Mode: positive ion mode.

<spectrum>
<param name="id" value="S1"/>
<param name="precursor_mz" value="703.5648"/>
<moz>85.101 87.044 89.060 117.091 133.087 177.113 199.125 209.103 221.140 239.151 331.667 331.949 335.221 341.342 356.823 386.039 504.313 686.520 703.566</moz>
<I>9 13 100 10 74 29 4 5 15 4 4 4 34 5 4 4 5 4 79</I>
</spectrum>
Fragments with one fitting formula: 117.091 C6H13O2+, 87.044 C4H7O2+, 85.101 C6H13+. The spectrum may be mixed. Retention time: 588 s. Energy setting: 35.

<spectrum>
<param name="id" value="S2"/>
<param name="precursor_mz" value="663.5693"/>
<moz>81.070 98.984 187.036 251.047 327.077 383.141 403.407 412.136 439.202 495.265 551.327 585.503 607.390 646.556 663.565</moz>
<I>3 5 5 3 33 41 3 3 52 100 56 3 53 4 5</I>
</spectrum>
The ion is C45H75O3+. A better scan would help confirm this. Much of the strong signal is not assigned to this ion. The spectrum may be mixed. Retention time: 588 s. Energy setting: 35.

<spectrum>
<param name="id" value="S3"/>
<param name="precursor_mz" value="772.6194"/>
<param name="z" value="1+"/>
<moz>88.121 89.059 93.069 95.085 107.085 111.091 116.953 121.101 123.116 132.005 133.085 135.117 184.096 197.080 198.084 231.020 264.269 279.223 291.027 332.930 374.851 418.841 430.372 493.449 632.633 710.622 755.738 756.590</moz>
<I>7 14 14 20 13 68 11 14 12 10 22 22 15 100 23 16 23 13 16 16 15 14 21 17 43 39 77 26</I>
<ann>"" "" "C7H9+" "C7H11+" "C8H11+" "" "" "C9H13+" "C9H15+" "" "" "C10H15+" "C9H14NO3+" "C10H13O4+" "" "" "C18H34N+" "" "" "" "" "" "" "" "C42H82NO2+" "" "" "C43H83NO7P+"</ann>
</spectrum>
Ion formula probably C44H87NO7P+. Confidence 0.53. Retention time: 588 s. Energy setting: 35.

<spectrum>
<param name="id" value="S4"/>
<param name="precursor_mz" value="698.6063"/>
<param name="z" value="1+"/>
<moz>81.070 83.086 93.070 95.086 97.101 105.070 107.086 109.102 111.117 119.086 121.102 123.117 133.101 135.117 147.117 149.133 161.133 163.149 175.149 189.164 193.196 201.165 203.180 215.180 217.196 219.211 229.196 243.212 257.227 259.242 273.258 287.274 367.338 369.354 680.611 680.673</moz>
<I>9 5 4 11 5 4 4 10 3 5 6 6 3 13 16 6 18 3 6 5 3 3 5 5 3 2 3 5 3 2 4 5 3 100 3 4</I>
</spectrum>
Ion formula probably C45H80NO4+. A better scan would help confirm this. Retention time: 589 s. Energy setting: 35.

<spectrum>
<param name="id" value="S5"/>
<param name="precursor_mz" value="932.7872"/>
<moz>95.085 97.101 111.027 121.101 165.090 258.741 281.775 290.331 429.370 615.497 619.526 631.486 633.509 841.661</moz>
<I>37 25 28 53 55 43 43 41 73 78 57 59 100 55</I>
<ann>"C7H11+" "C7H13+" "" "C9H13+" "C10H13O2+" "" "" "" "C29H49O2+" "C39H67O5+" "C39H71O5+" "" "" ""</ann>
</spectrum>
The ion is C57H106NO8+. Class: Glycerolipids. A better scan would help confirm this. Confidence 0.91. The spectrum may be mixed. Retention time: 589 s. Energy setting: 35.

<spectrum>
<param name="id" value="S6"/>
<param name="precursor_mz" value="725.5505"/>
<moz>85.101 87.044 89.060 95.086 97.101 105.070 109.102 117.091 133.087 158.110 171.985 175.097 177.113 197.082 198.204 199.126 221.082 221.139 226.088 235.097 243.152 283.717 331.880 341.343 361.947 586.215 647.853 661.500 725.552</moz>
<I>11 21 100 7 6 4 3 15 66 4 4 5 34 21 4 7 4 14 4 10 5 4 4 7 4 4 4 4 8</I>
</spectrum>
Fragments with one fitting formula: 97.101 C7H13+, 95.086 C7H11+, 87.044 C4H7O2+, 85.101 C6H13+. The spectrum may be mixed. Retention time: 589 s. Energy setting: 35.

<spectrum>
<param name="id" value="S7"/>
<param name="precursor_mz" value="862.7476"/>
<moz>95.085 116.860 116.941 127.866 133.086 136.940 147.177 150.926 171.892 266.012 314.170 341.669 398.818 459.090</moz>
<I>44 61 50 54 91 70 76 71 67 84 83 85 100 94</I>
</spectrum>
The ion is C53H100NO7+. A better scan would help confirm this. Much of the strong signal is not assigned to this ion. Retention time: 589 s. Energy setting: 35.

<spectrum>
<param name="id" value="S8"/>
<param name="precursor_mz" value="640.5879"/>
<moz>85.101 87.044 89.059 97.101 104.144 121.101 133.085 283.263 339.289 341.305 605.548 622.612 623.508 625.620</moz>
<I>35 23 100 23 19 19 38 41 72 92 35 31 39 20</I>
<ann>"C6H13+" "C4H7O2+" "" "C7H13+" "" "C9H13+" "" "C18H35O2+" "C21H39O3+" "C21H41O3+" "C39H73O4+" "" "" ""</ann>
</spectrum>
Ion formula probably C39H78NO5+. The spectrum may be mixed. Retention time: 589 s. Energy setting: 35.

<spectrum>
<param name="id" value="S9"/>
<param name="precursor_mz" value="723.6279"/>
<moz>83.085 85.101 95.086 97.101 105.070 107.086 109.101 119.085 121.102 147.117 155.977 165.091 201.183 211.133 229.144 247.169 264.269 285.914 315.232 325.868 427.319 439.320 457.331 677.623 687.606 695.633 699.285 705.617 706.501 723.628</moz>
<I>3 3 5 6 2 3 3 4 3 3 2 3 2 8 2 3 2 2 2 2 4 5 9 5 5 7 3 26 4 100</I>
<ann>"C6H11+" "C6H13+" "C7H11+" "C7H13+" "C8H9+" "C8H11+" "C8H13+" "C9H11+" "C9H13+" "C11H15+" "" "C10H13O2+" "" "C12H19O3+" "" "C16H23O2+" "" "" "C21H31O2+" "" "C28H43O3+" "C29H43O3+" "C29H45O4+" "C47H81O2+" "C48H79O2+" "C47H83O3+" "" "C48H81O3+" "" "C48H83O4+ (precursor)"</ann>
</spectrum>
Ion formula probably C48H83O4+. A better scan would help confirm this. Confidence 0.76. Retention time: 590 s. Energy setting: 35.

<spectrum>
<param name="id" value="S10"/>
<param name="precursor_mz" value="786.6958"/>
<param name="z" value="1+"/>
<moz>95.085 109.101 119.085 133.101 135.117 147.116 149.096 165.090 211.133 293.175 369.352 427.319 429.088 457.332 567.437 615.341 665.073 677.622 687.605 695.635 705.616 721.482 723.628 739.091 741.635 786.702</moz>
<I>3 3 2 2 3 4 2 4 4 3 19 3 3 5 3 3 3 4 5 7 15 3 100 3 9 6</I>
<ann>"" "" "" "" "" "C11H15+" "" "" "" "" "C27H45+" "" "" "" "" "" "" "C47H81O2+" "C48H79O2+" "" "C48H81O3+" "" "C48H83O4+" "" "C48H85O5+" "C50H92NO5+ (precursor)"</ann>
</spectrum>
Ion formula probably C50H92NO5+. Confidence 0.76. Retention time: 591 s. Energy setting: 35.

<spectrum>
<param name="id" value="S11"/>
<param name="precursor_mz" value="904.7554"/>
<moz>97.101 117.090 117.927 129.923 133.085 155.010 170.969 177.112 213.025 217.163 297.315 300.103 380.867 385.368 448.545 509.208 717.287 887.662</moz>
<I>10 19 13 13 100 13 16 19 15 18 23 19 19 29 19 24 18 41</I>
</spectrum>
The ion is C55H102NO8+. A better scan would help confirm this. Retention time: 592 s. Energy setting: 35.

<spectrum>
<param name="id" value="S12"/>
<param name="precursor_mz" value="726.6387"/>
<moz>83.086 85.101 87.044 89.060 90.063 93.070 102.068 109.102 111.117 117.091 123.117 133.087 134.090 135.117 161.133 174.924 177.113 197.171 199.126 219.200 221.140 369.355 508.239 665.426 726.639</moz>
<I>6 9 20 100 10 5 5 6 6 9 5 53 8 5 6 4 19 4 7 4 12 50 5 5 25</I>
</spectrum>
Fragments with one fitting formula: 117.091 C6H13O2+, 85.101 C6H13+, 83.086 C6H11+. The spectrum may be mixed. Retention time: 593 s. Energy setting: 35.

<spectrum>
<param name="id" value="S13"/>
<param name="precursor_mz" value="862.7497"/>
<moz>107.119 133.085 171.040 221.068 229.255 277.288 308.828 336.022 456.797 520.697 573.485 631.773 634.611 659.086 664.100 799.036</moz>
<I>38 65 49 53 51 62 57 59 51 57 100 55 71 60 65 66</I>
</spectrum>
The ion is C53H100NO7+. A better scan would help confirm this. Retention time: 593 s. Energy setting: 35.

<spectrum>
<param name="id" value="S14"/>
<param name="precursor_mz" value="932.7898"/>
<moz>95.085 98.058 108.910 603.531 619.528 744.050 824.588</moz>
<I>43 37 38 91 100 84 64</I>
<ann>"C7H11+" "" "" "C39H71O4+" "C39H71O5+" "" ""</ann>
</spectrum>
Ion formula probably C57H106NO8+. Retention time: 593 s. Energy setting: 35.

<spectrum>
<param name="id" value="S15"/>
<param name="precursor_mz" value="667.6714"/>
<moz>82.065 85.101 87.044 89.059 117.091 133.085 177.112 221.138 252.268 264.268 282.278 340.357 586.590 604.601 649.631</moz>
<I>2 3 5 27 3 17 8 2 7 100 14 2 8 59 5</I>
<ann>"" "" "C4H7O2+" "" "" "" "" "" "C17H34N+" "C18H34N+" "C18H36NO+" "" "C40H76NO+" "C40H78NO2+" ""</ann>
</spectrum>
A weak lead: Cer 42:1;O2, C42H83NO3, [M+NH4]+. Confidence 0.90. The spectrum may be mixed. Retention time: 593 s. Energy setting: 35.

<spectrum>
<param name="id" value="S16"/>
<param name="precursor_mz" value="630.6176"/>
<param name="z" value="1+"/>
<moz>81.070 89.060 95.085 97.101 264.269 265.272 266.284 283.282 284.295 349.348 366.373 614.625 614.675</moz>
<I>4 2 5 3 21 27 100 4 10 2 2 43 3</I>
<ann>"C6H9+" "" "C7H11+" "" "C18H34N+" "" "C18H36N+" "" "C18H38NO+" "" "" "" ""</ann>
</spectrum>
C42H80NO2+; most likely C42H81NO3 as [M+H-H2O]+. No structure assigned. Confidence 0.73. Retention time: 594 s. Energy setting: 35.
Possible structures for C42H79NO2 [M+H]+ (probability): N-(3-hydroxyoctadec-4-en-2-yl)tetracosa-2,4-dienamide, CCCCCCCCCCCCCC=CC(O)C(C)NC(=O)C=CC=CCCCCCCCCCCCCCCCCCCC: 0.06; not listed: 0.94

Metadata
Organism or sample type: Homo sapiens
Acquired on: Obitrap ID-X Tribrid
Run details: method: reversed-phase C18, positive ESI, lipidomics; material: tibial bone; decomposition stage: Skeletonised; time: 219 days post-mortem; clinical group: deceased body donor
Study: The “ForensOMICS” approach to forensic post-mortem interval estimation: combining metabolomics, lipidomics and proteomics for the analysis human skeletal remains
